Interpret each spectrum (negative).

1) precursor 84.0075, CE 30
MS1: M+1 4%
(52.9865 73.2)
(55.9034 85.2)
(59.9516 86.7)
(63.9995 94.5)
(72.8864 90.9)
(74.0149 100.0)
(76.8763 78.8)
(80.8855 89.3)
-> Likely inorganic or metal-containing ion. RT = 2.8 min

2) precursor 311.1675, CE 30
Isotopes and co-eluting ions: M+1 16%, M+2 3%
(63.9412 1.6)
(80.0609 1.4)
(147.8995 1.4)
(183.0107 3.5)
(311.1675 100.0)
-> Tentative composition C17H27O3S-. RT = 2.5 min.
Peaks:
183.0107 C8H7O3S-
311.1675 C17H27O3S- precursor
Structure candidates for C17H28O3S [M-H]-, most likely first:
C11-LAS, CCCCCCC(CCCC)c1ccc(S(=O)(=O)O)cc1 (23%)
4-undecan-3-ylbenzenesulfonic acid, CCCCCCCCC(CC)c1ccc(S(=O)(=O)O)cc1 (5%)
none of these (72%)

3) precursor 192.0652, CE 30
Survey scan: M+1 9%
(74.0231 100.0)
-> Ion C10H10NO3-, likely [M-H]- of C10H11NO3; structure open. This scan alone may not settle the call. RT = 2.8 min.
Peaks:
74.0231 C2H4NO2-
Structure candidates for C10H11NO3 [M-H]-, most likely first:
Phenylacetylglycine, O=C(O)CNC(=O)Cc1ccccc1 (25%)
none of these (75%)

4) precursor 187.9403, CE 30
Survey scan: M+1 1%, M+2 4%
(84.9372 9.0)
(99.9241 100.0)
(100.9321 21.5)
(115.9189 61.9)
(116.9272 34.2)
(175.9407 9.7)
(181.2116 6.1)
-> Likely inorganic or metal-containing ion. RT = 2.4 min

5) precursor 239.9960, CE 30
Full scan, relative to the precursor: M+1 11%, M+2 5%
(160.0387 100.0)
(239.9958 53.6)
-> Ion C9H6NO5S-, likely [M-H]- of C9H7NO5S; structure open. This scan alone may not settle the call. RT = 2.9 min.
Peaks:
160.0387 C9H6NO2- loss of SO3
239.9958 C9H6NO5S- precursor
Structure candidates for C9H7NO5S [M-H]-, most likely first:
(2-oxo-1H-quinolin-8-yl) hydrogen sulfate, O=c1ccc2cccc(OS(=O)(=O)O)c2[nH]1 (5%)
(8-hydroxyquinolin-5-yl) hydrogen sulfate, O=S(=O)(O)Oc1ccc(O)c2ncccc12 (3%)
O=S(=O)(O)Oc1cncc2cccc(O)c12 (in silico) (3%)
none of these (89%)

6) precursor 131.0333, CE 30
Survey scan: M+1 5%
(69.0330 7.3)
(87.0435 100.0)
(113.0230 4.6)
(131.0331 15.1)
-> [M-H]- of C5H8O4; best candidate, uncertain: Glutaric acid, O=C(O)CCCC(=O)O. RT = 2.9 min.
Peaks:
69.0330 C4H5O- loss of CH2O3
87.0435 C4H7O2- loss of CO2
113.0230 C5H5O3- loss of H2O
131.0331 C5H7O4- precursor
Structure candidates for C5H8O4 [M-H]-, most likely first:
Glutaric acid, O=C(O)CCCC(=O)O (64%)
Methylsuccinic acid, CC(CC(=O)O)C(=O)O (4%)
2-hydroxy-2-methyl-3-oxobutanoic acid, CC(=O)C(C)(O)C(=O)O (3%)
none of these (29%)

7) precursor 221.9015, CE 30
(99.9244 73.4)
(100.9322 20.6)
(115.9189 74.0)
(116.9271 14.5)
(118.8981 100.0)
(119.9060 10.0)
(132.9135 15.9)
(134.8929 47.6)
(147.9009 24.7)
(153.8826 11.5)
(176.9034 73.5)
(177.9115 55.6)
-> Likely inorganic or metal-containing ion. RT = 2.9 min

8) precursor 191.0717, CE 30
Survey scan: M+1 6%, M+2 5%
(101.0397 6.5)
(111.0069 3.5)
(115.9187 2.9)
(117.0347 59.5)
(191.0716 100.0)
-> Ranked ion formulas (unconfirmed): C11H11O3- (score 0.38, explains 78%). RT = 3.0 min

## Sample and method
Species: Homo sapiens
Acquired on: Thermo Q Exactive Plus Orbitrap
Preparation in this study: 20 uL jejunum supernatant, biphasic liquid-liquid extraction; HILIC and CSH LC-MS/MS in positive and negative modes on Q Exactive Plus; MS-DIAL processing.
Material: jejunum lumen supernatant
Method: HILIC, negative mode
Time: time point 19
Sample: factor: Time point 19
Study: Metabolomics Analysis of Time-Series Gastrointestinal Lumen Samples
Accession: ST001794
